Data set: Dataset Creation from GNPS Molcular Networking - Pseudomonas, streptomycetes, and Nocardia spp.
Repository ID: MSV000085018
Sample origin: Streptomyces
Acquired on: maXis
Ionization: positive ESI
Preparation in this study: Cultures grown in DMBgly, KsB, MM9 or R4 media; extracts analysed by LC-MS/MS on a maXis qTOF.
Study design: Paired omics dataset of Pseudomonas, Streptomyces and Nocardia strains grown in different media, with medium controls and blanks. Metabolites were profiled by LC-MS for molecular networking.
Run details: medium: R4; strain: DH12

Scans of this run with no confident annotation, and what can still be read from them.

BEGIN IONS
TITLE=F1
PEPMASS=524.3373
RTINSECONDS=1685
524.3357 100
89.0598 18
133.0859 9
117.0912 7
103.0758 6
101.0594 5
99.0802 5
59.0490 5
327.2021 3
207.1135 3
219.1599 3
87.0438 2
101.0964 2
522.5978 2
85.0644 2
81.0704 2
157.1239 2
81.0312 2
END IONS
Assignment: Low-mass fragments fit 133.0859 C6H13O3+, 117.0912 C6H13O2+, 103.0758 C5H11O2+, 101.0964 C6H13O+, 89.0598 C4H9O2+, 87.0438 C4H7O2+, 81.0704 C6H9+, 59.0490 C3H7O+. Often a marker: 133.0859 (polyethylene glycol unit), 89.0598 (polyethylene glycol unit); isomers are possible. No confident formula. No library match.

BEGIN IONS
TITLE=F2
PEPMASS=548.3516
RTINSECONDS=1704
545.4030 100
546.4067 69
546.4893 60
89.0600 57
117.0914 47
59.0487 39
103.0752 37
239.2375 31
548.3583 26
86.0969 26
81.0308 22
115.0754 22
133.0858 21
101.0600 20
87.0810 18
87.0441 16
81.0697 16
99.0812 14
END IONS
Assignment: Low-mass fragments fit 117.0914 C6H13O2+, 115.0754 C6H11O2+, 103.0752 C5H11O2+, 101.0600 C5H9O2+, 99.0812 C6H11O+, 89.0600 C4H9O2+, 87.0810 C5H11O+, 87.0441 C4H7O2+, 86.0969 C5H12N+, 81.0697 C6H9+, 59.0487 C3H7O+. Often a marker: 89.0600 (polyethylene glycol unit), 86.0969 (leucine or isoleucine immonium); isomers are possible. No confident formula. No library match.

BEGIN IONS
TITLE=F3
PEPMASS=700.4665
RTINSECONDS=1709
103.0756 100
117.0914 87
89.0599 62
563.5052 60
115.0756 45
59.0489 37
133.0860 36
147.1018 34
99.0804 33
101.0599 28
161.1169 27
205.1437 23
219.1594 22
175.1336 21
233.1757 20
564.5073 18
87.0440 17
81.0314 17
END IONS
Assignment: Low-mass fragments fit 147.1018 C7H15O3+, 133.0860 C6H13O3+, 117.0914 C6H13O2+, 115.0756 C6H11O2+, 103.0756 C5H11O2+, 101.0599 C5H9O2+, 99.0804 C6H11O+, 89.0599 C4H9O2+, 87.0440 C4H7O2+, 59.0489 C3H7O+. Often a marker: 133.0860 (polyethylene glycol unit), 89.0599 (polyethylene glycol unit); isomers are possible. No confident formula. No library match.

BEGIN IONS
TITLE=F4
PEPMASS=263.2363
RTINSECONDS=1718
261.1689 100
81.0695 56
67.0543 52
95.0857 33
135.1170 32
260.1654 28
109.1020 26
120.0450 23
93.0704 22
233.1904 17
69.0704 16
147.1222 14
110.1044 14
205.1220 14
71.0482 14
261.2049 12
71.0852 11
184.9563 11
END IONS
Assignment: Ion formula C18H31O+; adduct and structure open. Confidence 0.97.
Peaks: m/z 67.0543 C5H7+ loss of C13H24O | m/z 69.0704 C5H9+ loss of C13H22O | m/z 71.0852 C5H11+ loss of C13H20O | m/z 81.0695 C6H9+ loss of C12H22O | m/z 93.0704 C7H9+ loss of C11H22O | m/z 95.0857 C7H11+ loss of C11H20O | m/z 109.1020 C8H13+ loss of C10H18O | m/z 135.1170 C10H15+ loss of C8H16O | m/z 233.1904 C16H25O+ loss of C2H6

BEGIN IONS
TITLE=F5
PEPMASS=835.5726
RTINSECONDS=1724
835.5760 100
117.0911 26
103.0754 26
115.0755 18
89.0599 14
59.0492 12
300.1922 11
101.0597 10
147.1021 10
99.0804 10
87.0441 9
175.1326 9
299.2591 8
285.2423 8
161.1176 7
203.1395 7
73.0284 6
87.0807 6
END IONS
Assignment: Low-mass fragments fit 161.1176 C8H17O3+, 147.1021 C7H15O3+, 117.0911 C6H13O2+, 115.0755 C6H11O2+, 103.0754 C5H11O2+, 101.0597 C5H9O2+, 99.0804 C6H11O+, 89.0599 C4H9O2+, 87.0807 C5H11O+, 87.0441 C4H7O2+, 73.0284 C3H5O2+, 59.0492 C3H7O+. Often a marker: 89.0599 (polyethylene glycol unit); isomers are possible. No confident formula. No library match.

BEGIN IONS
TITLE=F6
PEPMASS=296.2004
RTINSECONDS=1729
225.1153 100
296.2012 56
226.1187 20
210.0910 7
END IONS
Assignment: Ranked ion formulas (unconfirmed): C20H26NO+ (score 0.90, explains 43%). If right, neutral C20H25NO, [M+H]+. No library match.

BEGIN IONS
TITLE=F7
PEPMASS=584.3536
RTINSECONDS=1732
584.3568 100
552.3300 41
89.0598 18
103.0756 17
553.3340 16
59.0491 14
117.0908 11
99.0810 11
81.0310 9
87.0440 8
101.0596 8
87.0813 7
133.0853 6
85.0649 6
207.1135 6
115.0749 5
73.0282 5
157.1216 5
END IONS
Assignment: Mass differences fit CH4O to 552.3300. Low-mass fragments fit 103.0756 C5H11O2+, 101.0596 C5H9O2+, 99.0810 C6H11O+, 89.0598 C4H9O2+, 87.0813 C5H11O+, 87.0440 C4H7O2+, 85.0649 C5H9O+, 73.0282 C3H5O2+, 59.0491 C3H7O+. Often a marker: 89.0598 (polyethylene glycol unit); isomers are possible. Ranked ion formulas (unconfirmed): C29H50N3O9+ (score 0.39, explains 85%). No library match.

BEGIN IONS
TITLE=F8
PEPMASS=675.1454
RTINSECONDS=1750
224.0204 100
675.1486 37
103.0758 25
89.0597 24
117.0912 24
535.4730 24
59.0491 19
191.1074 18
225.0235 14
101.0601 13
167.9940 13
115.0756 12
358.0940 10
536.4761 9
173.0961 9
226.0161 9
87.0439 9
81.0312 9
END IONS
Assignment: Low-mass fragments fit 117.0912 C6H13O2+, 115.0756 C6H11O2+, 103.0758 C5H11O2+, 101.0601 C5H9O2+, 89.0597 C4H9O2+, 87.0439 C4H7O2+, 59.0491 C3H7O+. Often a marker: 89.0597 (polyethylene glycol unit); isomers are possible. No confident formula. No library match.

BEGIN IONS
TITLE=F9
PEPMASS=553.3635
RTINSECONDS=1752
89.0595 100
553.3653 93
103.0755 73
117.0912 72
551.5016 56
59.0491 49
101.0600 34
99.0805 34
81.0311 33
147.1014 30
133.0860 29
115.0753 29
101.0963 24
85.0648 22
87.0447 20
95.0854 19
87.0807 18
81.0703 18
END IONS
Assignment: Low-mass fragments fit 133.0860 C6H13O3+, 117.0912 C6H13O2+, 115.0753 C6H11O2+, 103.0755 C5H11O2+, 101.0963 C6H13O+, 101.0600 C5H9O2+, 99.0805 C6H11O+, 95.0854 C7H11+, 89.0595 C4H9O2+, 87.0807 C5H11O+, 87.0447 C4H7O2+, 85.0648 C5H9O+, 81.0703 C6H9+, 59.0491 C3H7O+. Often a marker: 133.0860 (polyethylene glycol unit), 89.0595 (polyethylene glycol unit); isomers are possible. No confident formula. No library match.

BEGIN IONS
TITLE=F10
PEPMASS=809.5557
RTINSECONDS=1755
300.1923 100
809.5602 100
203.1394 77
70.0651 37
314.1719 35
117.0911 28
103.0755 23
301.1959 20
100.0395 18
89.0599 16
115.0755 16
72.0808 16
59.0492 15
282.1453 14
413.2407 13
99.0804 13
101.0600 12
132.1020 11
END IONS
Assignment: Low-mass fragments fit 132.1020 C6H14NO2+, 117.0911 C6H13O2+, 115.0755 C6H11O2+, 103.0755 C5H11O2+, 101.0600 C5H9O2+, 100.0395 C4H6NO2+, 99.0804 C6H11O+, 89.0599 C4H9O2+, 72.0808 C4H10N+, 70.0651 C4H8N+, 59.0492 C3H7O+. Often a marker: 89.0599 (polyethylene glycol unit), 70.0651 (proline immonium); isomers are possible. No confident formula. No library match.

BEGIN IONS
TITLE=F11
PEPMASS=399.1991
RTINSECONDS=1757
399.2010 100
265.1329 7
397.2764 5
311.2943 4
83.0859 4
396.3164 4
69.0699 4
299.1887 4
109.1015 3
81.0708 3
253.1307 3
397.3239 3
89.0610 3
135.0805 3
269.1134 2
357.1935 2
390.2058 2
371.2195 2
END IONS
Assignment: Low-mass fragments fit 135.0805 C9H11O+, 109.1015 C8H13+, 83.0859 C6H11+, 69.0699 C5H9+. No confident formula. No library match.

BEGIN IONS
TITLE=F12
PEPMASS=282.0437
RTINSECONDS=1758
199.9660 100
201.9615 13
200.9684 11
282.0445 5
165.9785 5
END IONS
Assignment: Likely formula C13H15NS3 ([M+H]+, ion C13H16NS3+). Confidence 0.79.
Peaks: m/z 165.9785 C7H4NS2+ loss of C6H12S | m/z 199.9660 C7H6NS3+ loss of C6H10 | m/z 282.0445 precursor
Candidates for C13H15NS3 [M+H]+, with the chance of each: 2-(4-methylpent-3-en-2-yldisulfanyl)-1,3-benzothiazole, CC(C)=CC(C)SSc1nc2ccccc2s1 (0.16) | 2-(cyclohexyldisulfanyl)-1,3-benzothiazole, c1ccc2sc(SSC3CCCCC3)nc2c1 (0.15) | other (0.69)

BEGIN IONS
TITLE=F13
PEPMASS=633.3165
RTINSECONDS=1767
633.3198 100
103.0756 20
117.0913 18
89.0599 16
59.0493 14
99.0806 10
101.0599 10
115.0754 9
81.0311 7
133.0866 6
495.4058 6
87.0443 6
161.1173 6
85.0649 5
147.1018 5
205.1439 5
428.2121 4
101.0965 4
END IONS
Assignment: Low-mass fragments fit 161.1173 C8H17O3+, 147.1018 C7H15O3+, 133.0866 C6H13O3+, 117.0913 C6H13O2+, 115.0754 C6H11O2+, 103.0756 C5H11O2+, 101.0965 C6H13O+, 101.0599 C5H9O2+, 99.0806 C6H11O+, 89.0599 C4H9O2+, 87.0443 C4H7O2+, 85.0649 C5H9O+, 59.0493 C3H7O+. Often a marker: 133.0866 (polyethylene glycol unit), 89.0599 (polyethylene glycol unit); isomers are possible. No confident formula. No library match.

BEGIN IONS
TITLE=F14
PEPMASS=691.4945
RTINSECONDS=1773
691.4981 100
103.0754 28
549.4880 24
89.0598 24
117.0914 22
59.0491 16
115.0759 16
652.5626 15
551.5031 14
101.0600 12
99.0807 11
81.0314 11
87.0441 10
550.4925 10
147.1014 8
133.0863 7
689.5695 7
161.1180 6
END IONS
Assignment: Low-mass fragments fit 161.1180 C8H17O3+, 133.0863 C6H13O3+, 117.0914 C6H13O2+, 115.0759 C6H11O2+, 103.0754 C5H11O2+, 101.0600 C5H9O2+, 99.0807 C6H11O+, 89.0598 C4H9O2+, 87.0441 C4H7O2+, 59.0491 C3H7O+. Often a marker: 133.0863 (polyethylene glycol unit), 89.0598 (polyethylene glycol unit); isomers are possible. No confident formula. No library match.

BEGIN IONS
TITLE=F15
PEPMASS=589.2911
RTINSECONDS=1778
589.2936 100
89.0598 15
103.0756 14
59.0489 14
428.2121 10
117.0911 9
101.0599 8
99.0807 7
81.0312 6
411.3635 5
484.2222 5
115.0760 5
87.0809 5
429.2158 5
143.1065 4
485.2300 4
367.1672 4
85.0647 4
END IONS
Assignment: Low-mass fragments fit 117.0911 C6H13O2+, 115.0760 C6H11O2+, 103.0756 C5H11O2+, 101.0599 C5H9O2+, 99.0807 C6H11O+, 89.0598 C4H9O2+, 87.0809 C5H11O+, 85.0647 C5H9O+, 59.0489 C3H7O+. Often a marker: 89.0598 (polyethylene glycol unit); isomers are possible. No confident formula. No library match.

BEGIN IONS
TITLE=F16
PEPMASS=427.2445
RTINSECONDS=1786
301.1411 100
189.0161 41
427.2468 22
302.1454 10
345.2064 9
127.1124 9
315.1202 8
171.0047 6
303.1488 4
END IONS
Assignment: Likely formula C24H36O5 ([M+Na]+, ion C24H36NaO5+). Class: Benzene and substituted derivatives. Confidence 0.83.
Peaks: m/z 127.1124 C8H15O+ | m/z 189.0161 C8H6NaO4+ | m/z 301.1411 C16H22NaO4+ loss of C8H14O | m/z 315.1202 C16H20NaO5+ loss of C8H16 | m/z 345.2064 C21H29O4+ loss of C3H7NaO | m/z 427.2468 precursor
Candidates for C24H36O5 [M+Na]+, with the chance of each: 2-O-octanoyl 1-O-octyl benzene-1,2-dicarboxylate, CCCCCCCCOC(=O)c1ccccc1C(=O)OC(=O)CCCCCCC (0.11) | CCCCC(CC)COC(=O)c1ccccc1C(=O)OCC(CC)CCC(C)=O (in silico) (0.06) | other (0.83)

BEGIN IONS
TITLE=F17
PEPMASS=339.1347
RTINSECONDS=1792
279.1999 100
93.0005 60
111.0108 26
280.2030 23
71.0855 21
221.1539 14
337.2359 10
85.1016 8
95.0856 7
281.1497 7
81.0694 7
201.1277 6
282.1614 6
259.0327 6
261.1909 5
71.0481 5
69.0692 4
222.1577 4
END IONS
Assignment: Low-mass fragments fit 95.0856 C7H11+, 85.1016 C6H13+, 81.0694 C6H9+, 71.0855 C5H11+. No confident formula. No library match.

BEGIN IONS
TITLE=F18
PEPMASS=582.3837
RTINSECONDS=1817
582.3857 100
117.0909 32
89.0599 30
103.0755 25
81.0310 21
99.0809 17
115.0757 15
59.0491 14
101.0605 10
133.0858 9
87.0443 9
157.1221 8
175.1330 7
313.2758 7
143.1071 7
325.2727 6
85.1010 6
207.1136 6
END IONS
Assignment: Ranked ion formulas (unconfirmed): C28H56NO11+ (score 0.66, explains 86%). Under C28H56NO11+: fragment formulas: 175.1330 C9H19O3+, 157.1221 C9H17O2+, 143.1071 C8H15O2+, 133.0858 C6H13O3+, 117.0909 C6H13O2+, 115.0757 C6H11O2+, 103.0755 C5H11O2+, 101.0605 C5H9O2+, 99.0809 C6H11O+, 89.0599 C4H9O2+, 87.0443 C4H7O2+, 85.1010 C6H13+, 59.0491 C3H7O+. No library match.

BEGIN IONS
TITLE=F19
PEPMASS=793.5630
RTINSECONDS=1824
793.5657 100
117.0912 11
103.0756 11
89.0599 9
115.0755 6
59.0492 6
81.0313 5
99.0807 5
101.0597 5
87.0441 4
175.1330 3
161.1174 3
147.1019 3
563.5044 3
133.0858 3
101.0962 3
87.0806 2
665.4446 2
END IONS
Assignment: Low-mass fragments fit 161.1174 C8H17O3+, 147.1019 C7H15O3+, 117.0912 C6H13O2+, 115.0755 C6H11O2+, 103.0756 C5H11O2+, 101.0962 C6H13O+, 101.0597 C5H9O2+, 99.0807 C6H11O+, 89.0599 C4H9O2+, 87.0806 C5H11O+, 87.0441 C4H7O2+, 59.0492 C3H7O+. Often a marker: 89.0599 (polyethylene glycol unit); isomers are possible. No confident formula. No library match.

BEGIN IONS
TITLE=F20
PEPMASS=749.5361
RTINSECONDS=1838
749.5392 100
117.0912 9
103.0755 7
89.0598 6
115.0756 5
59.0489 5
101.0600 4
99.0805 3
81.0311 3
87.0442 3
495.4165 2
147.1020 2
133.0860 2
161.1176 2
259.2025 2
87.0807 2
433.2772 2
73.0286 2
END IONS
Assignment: Low-mass fragments fit 161.1176 C8H17O3+, 147.1020 C7H15O3+, 133.0860 C6H13O3+, 117.0912 C6H13O2+, 115.0756 C6H11O2+, 103.0755 C5H11O2+, 101.0600 C5H9O2+, 99.0805 C6H11O+, 89.0598 C4H9O2+, 87.0807 C5H11O+, 87.0442 C4H7O2+, 73.0286 C3H5O2+, 59.0489 C3H7O+. Often a marker: 133.0860 (polyethylene glycol unit), 89.0598 (polyethylene glycol unit); isomers are possible. No confident formula. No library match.

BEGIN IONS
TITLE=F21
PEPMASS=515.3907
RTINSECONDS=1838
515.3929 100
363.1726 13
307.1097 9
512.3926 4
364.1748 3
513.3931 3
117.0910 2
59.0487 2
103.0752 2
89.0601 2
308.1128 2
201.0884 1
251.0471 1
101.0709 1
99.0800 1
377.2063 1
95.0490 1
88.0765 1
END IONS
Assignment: Low-mass fragments fit 117.0910 C6H13O2+, 101.0709 C4H9N2O+, 89.0601 C4H9O2+, 88.0765 C4H10NO+, 59.0487 C3H7O+. No confident formula. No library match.

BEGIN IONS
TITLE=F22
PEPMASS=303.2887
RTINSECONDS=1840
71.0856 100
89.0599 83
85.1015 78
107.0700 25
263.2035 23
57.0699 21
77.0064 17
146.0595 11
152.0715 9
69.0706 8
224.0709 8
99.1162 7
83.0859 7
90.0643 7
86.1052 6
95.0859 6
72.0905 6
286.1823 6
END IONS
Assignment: Tentatively 2-(2-tetradecoxyethoxy)ethanol, CCCCCCCCCCCCCCOCCOCCO or a related isomer (C18H38O3, [M+H]+). Class: Organooxygen compounds. Confidence 0.51.
Peaks: m/z 57.0699 C4H9+ | m/z 69.0706 C5H9+ | m/z 71.0856 C5H11+ | m/z 83.0859 C6H11+ | m/z 85.1015 C6H13+ | m/z 95.0859 C7H11+ | m/z 99.1162 C7H15+ | m/z 107.0700 C4H11O3+ loss of C14H28
Candidates for C18H38O3 [M+H]+, with the chance of each: 2-(2-tetradecoxyethoxy)ethanol, CCCCCCCCCCCCCCOCCOCCO (0.51) | other (0.49)

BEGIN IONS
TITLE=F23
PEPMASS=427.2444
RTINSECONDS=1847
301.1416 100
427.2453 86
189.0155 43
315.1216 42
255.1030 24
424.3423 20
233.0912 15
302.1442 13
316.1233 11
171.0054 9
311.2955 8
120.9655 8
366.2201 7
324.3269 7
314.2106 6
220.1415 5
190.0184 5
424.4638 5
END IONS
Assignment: Likely formula C24H36O5 ([M+Na]+, ion C24H36NaO5+). Confidence 0.81.
Peaks: m/z 189.0155 C8H6NaO4+ | m/z 301.1416 C16H22NaO4+ loss of C8H14O | m/z 315.1216 C16H20NaO5+ loss of C8H16 | m/z 427.2453 precursor
Candidates for C24H36O5 [M+Na]+, with the chance of each: 2-O-octanoyl 1-O-octyl benzene-1,2-dicarboxylate, CCCCCCCCOC(=O)c1ccccc1C(=O)OC(=O)CCCCCCC (0.21) | other (0.79)

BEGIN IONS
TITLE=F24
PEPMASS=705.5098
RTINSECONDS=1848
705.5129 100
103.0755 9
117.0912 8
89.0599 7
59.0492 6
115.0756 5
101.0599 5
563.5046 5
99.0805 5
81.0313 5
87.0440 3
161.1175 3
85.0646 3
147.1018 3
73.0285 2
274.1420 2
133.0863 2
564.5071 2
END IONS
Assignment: Low-mass fragments fit 161.1175 C8H17O3+, 147.1018 C7H15O3+, 133.0863 C6H13O3+, 117.0912 C6H13O2+, 115.0756 C6H11O2+, 103.0755 C5H11O2+, 101.0599 C5H9O2+, 99.0805 C6H11O+, 89.0599 C4H9O2+, 87.0440 C4H7O2+, 73.0285 C3H5O2+, 59.0492 C3H7O+. Often a marker: 133.0863 (polyethylene glycol unit), 89.0599 (polyethylene glycol unit); isomers are possible. No confident formula. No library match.

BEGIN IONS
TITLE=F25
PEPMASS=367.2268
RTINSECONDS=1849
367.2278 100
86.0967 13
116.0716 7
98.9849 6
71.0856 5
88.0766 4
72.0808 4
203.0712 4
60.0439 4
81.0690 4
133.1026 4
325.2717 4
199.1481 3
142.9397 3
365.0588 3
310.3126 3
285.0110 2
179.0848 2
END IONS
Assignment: Low-mass fragments fit 86.0967 C5H12N+, 72.0808 C4H10N+, 71.0856 C5H11+, 60.0439 C2H6NO+. Often a marker: 86.0967 (leucine or isoleucine immonium); isomers are possible. No confident formula. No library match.
